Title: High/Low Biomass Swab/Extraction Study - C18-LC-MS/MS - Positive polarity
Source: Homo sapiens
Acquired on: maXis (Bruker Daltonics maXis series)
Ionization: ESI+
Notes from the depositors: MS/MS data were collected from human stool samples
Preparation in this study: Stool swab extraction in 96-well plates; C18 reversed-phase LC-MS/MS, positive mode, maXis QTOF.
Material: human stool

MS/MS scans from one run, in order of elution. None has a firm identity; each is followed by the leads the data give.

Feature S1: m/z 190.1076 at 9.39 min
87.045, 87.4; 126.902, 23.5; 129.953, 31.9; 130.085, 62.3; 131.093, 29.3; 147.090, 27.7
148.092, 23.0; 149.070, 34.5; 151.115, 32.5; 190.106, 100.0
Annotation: Ion formula probably C8H16NO4+.
Annotated peaks: 87.045 C4H7O2+ | 130.085 C6H12NO2+ (loss of C2H4O2) | 190.106 precursor

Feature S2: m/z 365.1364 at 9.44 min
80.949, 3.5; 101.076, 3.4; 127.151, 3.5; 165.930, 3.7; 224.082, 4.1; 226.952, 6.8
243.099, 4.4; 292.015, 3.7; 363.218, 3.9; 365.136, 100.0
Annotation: Ion formula probably C20H22NaO5+. Another ion of the same compound would help confirm this.

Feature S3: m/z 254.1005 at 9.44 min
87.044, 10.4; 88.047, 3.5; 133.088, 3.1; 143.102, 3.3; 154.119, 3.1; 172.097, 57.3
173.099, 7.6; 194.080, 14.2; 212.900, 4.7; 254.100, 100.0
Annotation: Ion formula probably C10H17NNaO5+.
Annotated peaks: 87.044 C4H7O2+ | 172.097 C8H14NO3+ (loss of C2H3NaO2) | 194.080 C8H13NNaO3+ (loss of C2H4O2) | 254.100 precursor
Structure candidates for C10H17NO5 [M+Na]+, most likely first: 2-[acetyl(2-acetyloxyethyl)amino]ethyl acetate, CC(=O)OCCN(CCOC(C)=O)C(C)=O (0.45) | something else (0.55)

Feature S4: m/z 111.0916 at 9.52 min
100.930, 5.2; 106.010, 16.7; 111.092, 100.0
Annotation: Ion formula probably C6H11N2+. A better scan would help confirm this.

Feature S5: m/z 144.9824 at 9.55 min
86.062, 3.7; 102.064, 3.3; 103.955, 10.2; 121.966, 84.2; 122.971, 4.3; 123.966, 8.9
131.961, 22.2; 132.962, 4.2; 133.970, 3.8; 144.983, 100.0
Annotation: Probably not a sample metabolite as such: iron adduct ion, FeC3H7NO2+. A better scan would help confirm this.

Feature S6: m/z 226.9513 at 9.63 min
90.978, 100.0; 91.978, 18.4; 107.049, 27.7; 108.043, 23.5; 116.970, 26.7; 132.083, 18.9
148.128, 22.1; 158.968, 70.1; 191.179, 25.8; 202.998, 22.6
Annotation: Likely inorganic or metal-containing ion. A better scan would help confirm this.

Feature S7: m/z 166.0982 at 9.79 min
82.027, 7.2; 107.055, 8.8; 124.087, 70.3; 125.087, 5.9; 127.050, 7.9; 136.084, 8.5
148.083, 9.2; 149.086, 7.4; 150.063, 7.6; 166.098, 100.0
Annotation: Ion formula probably C8H12N3O+.
Annotated peaks: 82.027 C4H4NO+ (loss of C4H8N2) | 124.087 C6H10N3+ (loss of C2H2O) | 166.098 precursor
Structure candidates for C8H11N3O [M+H]+, most likely first: N-(4,6-dimethylpyrimidin-2-yl)acetamide, CC(=O)Nc1nc(C)cc(C)n1 (0.19) | something else (0.81)

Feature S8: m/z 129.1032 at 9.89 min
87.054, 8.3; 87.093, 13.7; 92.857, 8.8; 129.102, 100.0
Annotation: Likely formula C6H12N2O ([M+H]+, ion C6H13N2O+).
Annotated peaks: 87.054 C3H7N2O+ (loss of C3H6) | 87.093 C4H11N2+ (loss of C2H2O) | 129.102 precursor
Structure candidates for C6H12N2O [M+H]+, most likely first: 1-Acetylpiperazine, CC(=O)N1CCNCC1 (0.11) | 2-oxo-N'-propylpropanimidamide, CCCN=C(N)C(C)=O (0.09) | 2-propylpyrazolidin-3-one, CCCN1NCCC1=O (0.05) | something else (0.75)

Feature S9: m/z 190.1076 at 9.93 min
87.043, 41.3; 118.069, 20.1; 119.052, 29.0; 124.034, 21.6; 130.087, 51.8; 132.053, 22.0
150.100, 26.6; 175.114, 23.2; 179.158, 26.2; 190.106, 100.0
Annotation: Ion formula probably C8H16NO4+.

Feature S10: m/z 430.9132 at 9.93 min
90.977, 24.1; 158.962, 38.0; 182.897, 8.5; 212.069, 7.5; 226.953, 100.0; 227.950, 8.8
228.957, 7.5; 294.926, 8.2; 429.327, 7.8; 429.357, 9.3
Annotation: Likely inorganic or metal-containing ion. A better scan would help confirm this.

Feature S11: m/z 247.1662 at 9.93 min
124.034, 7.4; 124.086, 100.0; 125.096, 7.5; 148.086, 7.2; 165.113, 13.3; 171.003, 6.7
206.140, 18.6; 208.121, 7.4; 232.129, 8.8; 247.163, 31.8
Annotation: Ion formula probably C11H23N2O4+. Much of the strong signal is not assigned to this ion.

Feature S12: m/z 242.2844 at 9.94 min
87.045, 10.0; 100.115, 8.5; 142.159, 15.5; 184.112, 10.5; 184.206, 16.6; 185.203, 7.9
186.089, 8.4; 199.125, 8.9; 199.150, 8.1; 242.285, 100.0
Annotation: The ion is C16H36N+.

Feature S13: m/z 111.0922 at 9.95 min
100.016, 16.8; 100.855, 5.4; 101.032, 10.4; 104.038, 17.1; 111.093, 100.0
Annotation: Ion formula probably C6H11N2+. A better scan would help confirm this.

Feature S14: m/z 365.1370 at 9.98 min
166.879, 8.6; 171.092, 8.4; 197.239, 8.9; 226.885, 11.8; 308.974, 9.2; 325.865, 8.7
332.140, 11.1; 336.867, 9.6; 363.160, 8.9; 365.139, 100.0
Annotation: Ion formula probably C20H22NaO5+. Another ion of the same compound would help confirm this.

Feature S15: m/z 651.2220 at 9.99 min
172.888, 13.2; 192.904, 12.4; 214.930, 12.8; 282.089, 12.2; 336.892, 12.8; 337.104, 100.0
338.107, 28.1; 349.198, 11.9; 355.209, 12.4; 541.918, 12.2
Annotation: Ion formula probably C36H36NaO10+.

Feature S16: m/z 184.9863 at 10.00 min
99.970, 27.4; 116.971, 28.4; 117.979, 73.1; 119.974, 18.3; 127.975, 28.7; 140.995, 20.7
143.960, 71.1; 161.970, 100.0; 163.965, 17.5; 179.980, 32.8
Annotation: Likely inorganic or metal-containing ion.
